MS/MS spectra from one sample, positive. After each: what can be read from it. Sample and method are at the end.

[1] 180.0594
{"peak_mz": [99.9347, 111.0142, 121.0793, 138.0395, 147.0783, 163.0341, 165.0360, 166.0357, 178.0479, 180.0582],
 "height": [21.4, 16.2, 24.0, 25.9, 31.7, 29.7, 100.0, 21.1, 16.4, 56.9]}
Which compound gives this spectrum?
Tentative composition C8H10N3S+. Retention 0.8 min.
Assigned peaks: m/z 163.0341 C8H7N2S+ (loss of NH3) | m/z 180.0582 C8H10N3S+ (precursor)

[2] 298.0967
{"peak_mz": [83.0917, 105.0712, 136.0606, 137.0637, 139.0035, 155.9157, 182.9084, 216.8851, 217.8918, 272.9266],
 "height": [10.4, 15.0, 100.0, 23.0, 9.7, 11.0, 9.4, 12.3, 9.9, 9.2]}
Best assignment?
[M+H]+ of C11H15N5O3S; a weak lead is 5'-methylthioadenosine, CSCC1OC(n2cnc3c(N)ncnc32)C(O)C1O or something close to it. Retention 1.2 min.
Assigned peaks: m/z 105.0712 C8H9+ | m/z 136.0606 C5H6N5+
Ranked candidates for C11H15N5O3S [M+H]+: 5'-methylthioadenosine, CSCC1OC(n2cnc3c(N)ncnc32)C(O)C1O, p=0.10 | none of these, p=0.90

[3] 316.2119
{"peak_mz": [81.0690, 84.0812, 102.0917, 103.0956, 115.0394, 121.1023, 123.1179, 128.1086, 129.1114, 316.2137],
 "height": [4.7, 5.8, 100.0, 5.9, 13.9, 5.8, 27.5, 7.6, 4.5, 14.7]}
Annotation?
Ion C16H30NO5+, likely [M+H]+ of C16H29NO5; structure open. A better scan would help confirm this. Retention 2.4 min.
Assigned peaks: m/z 81.0690 C6H9+ | m/z 84.0812 C5H10N+ | m/z 102.0917 C5H12NO+ | m/z 115.0394 C5H7O3+ | m/z 121.1023 C9H13+ | m/z 123.1179 C9H15+ | m/z 128.1086 C7H14NO+ | m/z 316.2137 C16H30NO5+ (precursor)
Ranked candidates for C16H29NO5 [M+H]+: COC(=O)CCC(=O)OCCN1C(C)(C)CC(O)CC1(C)C, p=0.09 | CC1(C)CC(OC(=O)CCCC(=O)O)CC(C)(C)N1CCO (in silico), p=0.03 | none of these, p=0.88

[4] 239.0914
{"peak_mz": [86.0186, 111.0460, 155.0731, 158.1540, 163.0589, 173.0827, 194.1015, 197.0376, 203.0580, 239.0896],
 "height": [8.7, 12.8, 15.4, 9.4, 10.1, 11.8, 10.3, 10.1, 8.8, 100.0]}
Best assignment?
Tentative composition C10H16NaO5+. Another ion of the same compound would help confirm this. Retention 3.1 min.

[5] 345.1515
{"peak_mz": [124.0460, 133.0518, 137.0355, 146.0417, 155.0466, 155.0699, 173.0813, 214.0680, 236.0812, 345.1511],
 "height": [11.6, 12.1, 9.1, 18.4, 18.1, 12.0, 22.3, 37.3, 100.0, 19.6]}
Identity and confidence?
Tentative composition C14H26NaO8+. Another ion of the same compound would help confirm this. Retention 3.1 min.

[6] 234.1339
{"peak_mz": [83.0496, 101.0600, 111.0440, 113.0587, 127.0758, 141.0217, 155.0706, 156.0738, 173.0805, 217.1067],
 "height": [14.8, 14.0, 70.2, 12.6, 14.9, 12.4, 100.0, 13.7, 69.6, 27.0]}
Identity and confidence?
Tentatively Lactone G (AA-DEG), O=C1CCCCC(=O)OCCOCCO1 (C10H16O5, [M+NH4]+). Retention 3.1 min.
Assigned peaks: m/z 83.0496 C5H7O+ | m/z 101.0600 C5H9O2+ | m/z 111.0440 C6H7O2+ | m/z 113.0587 C6H9O2+ | m/z 127.0758 C7H11O2+ | m/z 173.0805 C8H13O4+ (loss of C2H7NO) | m/z 217.1067 C10H17O5+ (loss of NH3)
Ranked candidates for C10H16O5 [M+NH4]+: Lactone G (AA-DEG), O=C1CCCCC(=O)OCCOCCO1, p=0.66 | 6-O-ethenyl 1-O-(2-hydroxyethyl) hexanedioate, C=COC(=O)CCCCC(=O)OCCO, p=0.07 | 6-(2-ethenoxyethoxy)-6-oxohexanoic acid, C=COCCOC(=O)CCCCC(=O)O, p=0.04 | 8-(2-hydroxyethoxy)-1,4-dioxaspiro[4.5]decan-6-one, O=C1CC(OCCO)CCC12OCCO2, p=0.03 | none of these, p=0.20

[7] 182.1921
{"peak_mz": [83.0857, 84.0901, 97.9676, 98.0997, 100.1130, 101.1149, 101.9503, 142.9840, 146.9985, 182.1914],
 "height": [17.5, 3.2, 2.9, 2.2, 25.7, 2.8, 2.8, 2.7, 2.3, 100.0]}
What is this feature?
Tentative composition C12H24N+. A better scan would help confirm this. Retention 3.2 min.
Assigned peaks: m/z 83.0857 C6H11+ (loss of C6H13N) | m/z 100.1130 C6H14N+ (loss of C6H10) | m/z 182.1914 C12H24N+ (precursor)

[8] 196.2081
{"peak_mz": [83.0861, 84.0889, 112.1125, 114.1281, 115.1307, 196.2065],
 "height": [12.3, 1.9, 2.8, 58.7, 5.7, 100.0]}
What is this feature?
[M+H]+ of C13H25N, probably N,N-Dicyclohexylmethylamine, CN(C1CCCCC1)C1CCCCC1. Likely class: Organonitrogen compounds. Retention 3.3 min.
Assigned peaks: m/z 83.0861 C6H11+ from *C1CCCCC1 | m/z 112.1125 C7H14N+ from *N(C)C1CCCCC1 | m/z 114.1281 C7H16N+ from *N(C)C1CCCCC1 | m/z 196.2065 C13H26N+ (precursor)
Ranked candidates for C13H25N [M+H]+: N,N-Dicyclohexylmethylamine, CN(C1CCCCC1)C1CCCCC1, p=0.88 | N-hept-6-enylcyclohexanamine, C=CCCCCCNC1CCCCC1, p=0.05 | none of these, p=0.07

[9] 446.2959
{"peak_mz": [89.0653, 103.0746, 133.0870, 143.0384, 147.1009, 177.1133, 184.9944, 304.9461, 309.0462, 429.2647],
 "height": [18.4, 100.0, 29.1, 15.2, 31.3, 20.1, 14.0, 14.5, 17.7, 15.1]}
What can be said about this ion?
Tentative composition C19H44NO10+. Retention 3.3 min.
Assigned peaks: m/z 103.0746 C5H11O2+ | m/z 133.0870 C6H13O3+ | m/z 147.1009 C7H15O3+ | m/z 177.1133 C8H17O4+ | m/z 184.9944 C3H5O9+
Ranked candidates for C19H40O10 [M+NH4]+: nonaethylene glycol monomethyl ether, COCCOCCOCCOCCOCCOCCOCCOCCOCCO, p=0.30 | none of these, p=0.70

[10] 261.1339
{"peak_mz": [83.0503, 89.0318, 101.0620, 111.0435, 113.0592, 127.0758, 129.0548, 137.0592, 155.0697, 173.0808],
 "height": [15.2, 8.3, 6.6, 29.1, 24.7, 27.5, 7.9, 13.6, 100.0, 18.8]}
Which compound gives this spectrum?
Candidate ion formulas, none certain: C12H21O6+ (score 0.58, explains 63%); C13H17N4O2+ (score 0.37, explains 66%). The first would be C12H20O6 as [M+H]+. If C12H21O6+: fragments: 173.0808 C8H13O4+, 137.0592 C8H9O2+, 129.0548 C6H9O3+, 127.0758 C7H11O2+, 113.0592 C6H9O2+, 111.0435 C6H7O2+, 83.0503 C5H7O+. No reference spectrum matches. Retention 3.4 min.

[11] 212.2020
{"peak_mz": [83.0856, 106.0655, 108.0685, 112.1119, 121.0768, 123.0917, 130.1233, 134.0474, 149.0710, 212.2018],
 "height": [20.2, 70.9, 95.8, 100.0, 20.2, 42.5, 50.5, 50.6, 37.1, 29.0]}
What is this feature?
Ion formula C13H26NO+; adduct and structure open. A better scan would help confirm this. Retention 3.5 min.

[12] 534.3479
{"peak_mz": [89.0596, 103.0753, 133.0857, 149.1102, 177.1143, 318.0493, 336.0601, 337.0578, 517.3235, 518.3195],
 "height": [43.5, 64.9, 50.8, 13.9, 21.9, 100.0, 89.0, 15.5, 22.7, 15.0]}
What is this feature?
Tentative composition C23H52NO12+. Retention 3.5 min.
Assigned peaks: m/z 89.0596 C4H9O2+ | m/z 103.0753 C5H11O2+ | m/z 133.0857 C6H13O3+ | m/z 517.3235 C23H49O12+ (loss of NH3) | m/z 518.3195 C22H48NO12+ (loss of CH4)

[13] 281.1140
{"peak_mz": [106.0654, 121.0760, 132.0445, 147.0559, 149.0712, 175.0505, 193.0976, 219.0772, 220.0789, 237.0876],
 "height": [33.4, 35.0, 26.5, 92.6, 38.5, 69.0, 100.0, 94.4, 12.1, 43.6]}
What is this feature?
Ion C13H17N2O5+, likely [M+H]+ of C13H16N2O5; structure open. Retention 3.5 min.
Assigned peaks: m/z 106.0654 C7H8N+ | m/z 121.0760 C7H9N2+ | m/z 132.0445 C8H6NO+ | m/z 147.0559 C8H7N2O+ | m/z 149.0712 C8H9N2O+ | m/z 175.0505 C9H7N2O2+ | m/z 193.0976 C10H13N2O2+ (loss of C3H4O3) | m/z 219.0772 C11H11N2O3+ (loss of C2H6O2) | m/z 237.0876 C11H13N2O4+ (loss of C2H4O)
Ranked candidates: Cc1ccc(NC(=O)OCCO)cc1NC(=O)OCCO as [M+H-H2O]+, p=0.11 | C=COC(=O)Nc1cc(NC(=O)OCCO)ccc1C as [M+H]+ (in silico), p=0.03 | none of these, p=0.86

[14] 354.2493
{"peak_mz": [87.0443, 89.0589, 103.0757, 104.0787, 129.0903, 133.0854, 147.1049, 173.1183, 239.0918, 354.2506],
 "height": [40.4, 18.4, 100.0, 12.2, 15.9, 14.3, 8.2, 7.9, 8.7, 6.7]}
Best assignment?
Ion C16H36NO7+, likely [M+NH4]+ of C16H32O7; structure open. Retention 3.8 min.
Assigned peaks: m/z 87.0443 C4H7O2+ | m/z 89.0589 C4H9O2+ | m/z 103.0757 C5H11O2+ | m/z 129.0903 C7H13O2+ | m/z 133.0854 C6H13O3+ | m/z 173.1183 C9H17O3+ | m/z 354.2506 C16H36NO7+ (precursor)

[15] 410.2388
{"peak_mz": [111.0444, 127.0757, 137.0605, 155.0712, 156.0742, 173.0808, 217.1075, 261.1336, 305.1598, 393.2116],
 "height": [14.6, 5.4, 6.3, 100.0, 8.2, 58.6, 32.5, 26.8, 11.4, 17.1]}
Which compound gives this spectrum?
Ion C18H36NO9+, likely [M+NH4]+ of C18H32O9; structure open. Retention 3.9 min.
Assigned peaks: m/z 111.0444 C6H7O2+ | m/z 127.0757 C7H11O2+ | m/z 137.0605 C8H9O2+ | m/z 173.0808 C8H13O4+ | m/z 217.1075 C10H17O5+ | m/z 261.1336 C12H21O6+ | m/z 305.1598 C14H25O7+ | m/z 393.2116 C18H33O9+ (loss of NH3)
Ranked candidates for C18H32O9 [M+NH4]+: O=C1CCCCC(=O)OCCOCCOCCOCCOCCOCCO1 (in silico), p=0.12 | none of these, p=0.88

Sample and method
MS platform: maXis
Run details: method: C18 reversed phase, positive mode, LC-MS/MS, maXis Impact; run type: blank
Project: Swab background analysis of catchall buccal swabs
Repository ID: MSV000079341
